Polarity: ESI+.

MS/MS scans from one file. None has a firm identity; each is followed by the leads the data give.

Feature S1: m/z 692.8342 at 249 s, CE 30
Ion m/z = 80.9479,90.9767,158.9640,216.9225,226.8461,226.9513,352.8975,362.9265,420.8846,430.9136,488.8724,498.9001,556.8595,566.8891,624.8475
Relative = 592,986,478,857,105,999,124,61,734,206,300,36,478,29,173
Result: Likely inorganic or metal-containing ion. Estimated probability 0.80.

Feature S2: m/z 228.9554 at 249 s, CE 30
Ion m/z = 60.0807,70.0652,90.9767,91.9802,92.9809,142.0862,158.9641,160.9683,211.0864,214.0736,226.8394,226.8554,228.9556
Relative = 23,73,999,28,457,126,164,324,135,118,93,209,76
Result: Likely inorganic or metal-containing ion. Estimated probability 0.80.

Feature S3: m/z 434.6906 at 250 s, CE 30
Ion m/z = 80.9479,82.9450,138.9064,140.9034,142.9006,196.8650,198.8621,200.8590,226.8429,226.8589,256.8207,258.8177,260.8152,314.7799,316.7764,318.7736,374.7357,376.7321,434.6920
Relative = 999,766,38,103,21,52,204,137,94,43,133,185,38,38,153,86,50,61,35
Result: Likely inorganic or metal-containing ion. Estimated probability 0.80.

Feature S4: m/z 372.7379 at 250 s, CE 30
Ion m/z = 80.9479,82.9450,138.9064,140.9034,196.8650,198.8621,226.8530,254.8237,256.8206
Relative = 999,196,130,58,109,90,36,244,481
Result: Likely inorganic or metal-containing ion. Estimated probability 0.80.

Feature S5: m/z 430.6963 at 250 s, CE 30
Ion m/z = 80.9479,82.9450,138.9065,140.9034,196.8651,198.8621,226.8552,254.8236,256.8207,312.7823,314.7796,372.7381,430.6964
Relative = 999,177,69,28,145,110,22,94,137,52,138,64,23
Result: Likely inorganic or metal-containing ion. Estimated probability 0.80.

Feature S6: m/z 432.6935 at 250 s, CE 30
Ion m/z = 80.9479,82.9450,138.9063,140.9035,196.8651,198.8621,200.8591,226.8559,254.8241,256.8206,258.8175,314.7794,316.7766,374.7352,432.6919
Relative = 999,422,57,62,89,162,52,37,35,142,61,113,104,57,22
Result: Likely inorganic or metal-containing ion. Estimated probability 0.80.

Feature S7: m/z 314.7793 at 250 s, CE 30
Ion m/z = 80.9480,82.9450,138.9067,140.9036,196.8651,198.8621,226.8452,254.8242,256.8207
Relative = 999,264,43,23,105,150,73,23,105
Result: Likely inorganic or metal-containing ion. Estimated probability 0.80.

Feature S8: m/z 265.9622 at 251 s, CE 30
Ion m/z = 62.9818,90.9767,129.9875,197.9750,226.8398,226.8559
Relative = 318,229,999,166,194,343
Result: Likely inorganic or metal-containing ion. Estimated probability 0.80.

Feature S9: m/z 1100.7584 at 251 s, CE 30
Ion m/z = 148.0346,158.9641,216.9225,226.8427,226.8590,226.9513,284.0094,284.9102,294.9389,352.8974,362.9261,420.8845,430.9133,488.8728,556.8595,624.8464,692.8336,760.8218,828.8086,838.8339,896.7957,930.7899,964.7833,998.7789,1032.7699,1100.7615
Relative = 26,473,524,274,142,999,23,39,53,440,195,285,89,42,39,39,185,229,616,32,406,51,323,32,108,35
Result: Probably not a sample metabolite as such: salt cluster ion, C13H18O32PNa15K+. Estimated probability 0.52.

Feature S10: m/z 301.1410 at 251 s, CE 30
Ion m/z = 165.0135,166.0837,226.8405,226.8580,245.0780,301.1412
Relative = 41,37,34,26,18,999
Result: Best ion formula, uncertain: C16H22NaO4+.

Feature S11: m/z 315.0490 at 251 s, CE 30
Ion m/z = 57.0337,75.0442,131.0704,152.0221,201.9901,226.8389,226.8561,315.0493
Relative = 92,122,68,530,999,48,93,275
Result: Small ions: 131.0704 C6H11O3+, 75.0442 C3H7O2+, 57.0337 C3H5O+. Candidate ion formulas, none certain: C11H12ClN4O5+ 0.11. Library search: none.

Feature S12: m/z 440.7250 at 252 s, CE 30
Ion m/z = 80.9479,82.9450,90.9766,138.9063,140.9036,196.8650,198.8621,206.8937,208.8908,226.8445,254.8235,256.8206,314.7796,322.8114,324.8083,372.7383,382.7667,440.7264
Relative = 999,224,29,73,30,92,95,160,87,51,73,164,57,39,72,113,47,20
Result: Likely inorganic or metal-containing ion. Estimated probability 0.80.

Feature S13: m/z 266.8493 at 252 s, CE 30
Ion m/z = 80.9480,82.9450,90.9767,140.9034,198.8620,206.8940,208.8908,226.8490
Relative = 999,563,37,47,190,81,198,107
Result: Likely inorganic or metal-containing ion. Estimated probability 0.80.

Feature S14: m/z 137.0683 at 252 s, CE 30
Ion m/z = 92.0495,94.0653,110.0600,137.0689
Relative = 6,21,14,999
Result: Ion formula C5H10N2NaO+; adduct and structure open. Another ion of the same compound would help confirm this.

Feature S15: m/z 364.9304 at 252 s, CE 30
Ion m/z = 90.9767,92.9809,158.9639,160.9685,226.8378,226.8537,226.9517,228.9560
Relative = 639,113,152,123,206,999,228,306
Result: Likely inorganic or metal-containing ion. Estimated probability 0.80.

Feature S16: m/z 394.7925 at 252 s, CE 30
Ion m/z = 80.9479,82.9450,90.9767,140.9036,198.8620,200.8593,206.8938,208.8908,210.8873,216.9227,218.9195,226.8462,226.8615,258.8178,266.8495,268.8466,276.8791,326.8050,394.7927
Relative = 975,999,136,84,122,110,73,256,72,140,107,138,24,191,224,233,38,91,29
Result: Likely inorganic or metal-containing ion. Estimated probability 0.80.
